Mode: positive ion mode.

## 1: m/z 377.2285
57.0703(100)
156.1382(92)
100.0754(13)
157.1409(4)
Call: Small ions: 156.1382 C9H18NO+, 100.0754 C5H10NO+, 57.0703 C4H9+. RT = 8.1 min

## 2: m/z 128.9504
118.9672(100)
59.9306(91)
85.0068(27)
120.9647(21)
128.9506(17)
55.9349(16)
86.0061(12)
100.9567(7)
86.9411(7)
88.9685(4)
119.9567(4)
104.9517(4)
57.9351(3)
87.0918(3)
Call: Reads as inorganic or metal-containing ion. Confidence 0.80. RT = 8.2 min

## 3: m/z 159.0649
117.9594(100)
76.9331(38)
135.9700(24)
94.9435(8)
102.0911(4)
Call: Reads as inorganic or metal-containing ion. Confidence 0.80. RT = 8.2 min

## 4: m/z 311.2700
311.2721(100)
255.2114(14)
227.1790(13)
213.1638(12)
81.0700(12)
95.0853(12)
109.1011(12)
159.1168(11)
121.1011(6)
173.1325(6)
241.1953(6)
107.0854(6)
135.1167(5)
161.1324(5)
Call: Fragments: 255.2114 C19H27+, 227.1790 C17H23+, 213.1638 C16H21+. Best ion formula, uncertain: C23H35+. Confidence 0.74. RT = 8.2 min

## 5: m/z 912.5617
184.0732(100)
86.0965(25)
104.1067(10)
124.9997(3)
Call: Small ions: 104.1067 C5H14NO+, 86.0965 C5H12N+. RT = 8.2 min

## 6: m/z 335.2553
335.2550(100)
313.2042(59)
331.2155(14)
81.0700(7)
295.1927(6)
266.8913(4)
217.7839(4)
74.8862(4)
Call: Composition C19H36NaO3+; not identified further. Another ion of the same compound would help confirm this. RT = 8.2 min

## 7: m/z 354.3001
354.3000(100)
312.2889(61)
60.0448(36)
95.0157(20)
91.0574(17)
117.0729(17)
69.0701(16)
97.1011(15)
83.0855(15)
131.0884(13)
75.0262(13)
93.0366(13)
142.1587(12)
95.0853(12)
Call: Composition C21H40NO3+; not identified further. This scan alone may not settle the call. Confidence 0.93. RT = 8.3 min.
Chance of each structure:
  14% methyl 10-acetamido-9-hydroxyoctadecanoate, CCCCCCCCC(NC(C)=O)C(O)CCCCCCCC(=O)OC as [M+H-H2O]+
  6% CCCCCCCCC1N=C(C)OC1CCCCCCCC(=O)OC as [M+H]+
  6% methyl 8-[(2S,3R)-1-acetyl-3-octylaziridin-2-yl]octanoate, CCCCCCCCC1C(CCCCCCCC(=O)OC)N1C(C)=O as [M+H]+
  5% CCCCCCCCC1OC(C)=NC1CCCCCCCC(=O)OC as [M+H]+
  69% something else

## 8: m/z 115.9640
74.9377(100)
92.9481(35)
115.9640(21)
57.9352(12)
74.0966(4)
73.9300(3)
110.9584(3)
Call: Reads as inorganic or metal-containing ion. Confidence 0.80. RT = 8.3 min

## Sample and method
Species: Mus musculus
Instrument: Q Exactive
Preparation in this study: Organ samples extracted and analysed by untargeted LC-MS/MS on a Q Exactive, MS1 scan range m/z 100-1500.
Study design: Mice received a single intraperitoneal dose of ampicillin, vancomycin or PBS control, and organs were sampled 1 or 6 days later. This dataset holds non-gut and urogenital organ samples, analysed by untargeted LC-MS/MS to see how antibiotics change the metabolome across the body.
This injection: material: heart; sex: female
Data set: ABX 3D Mouse Plates 22-28
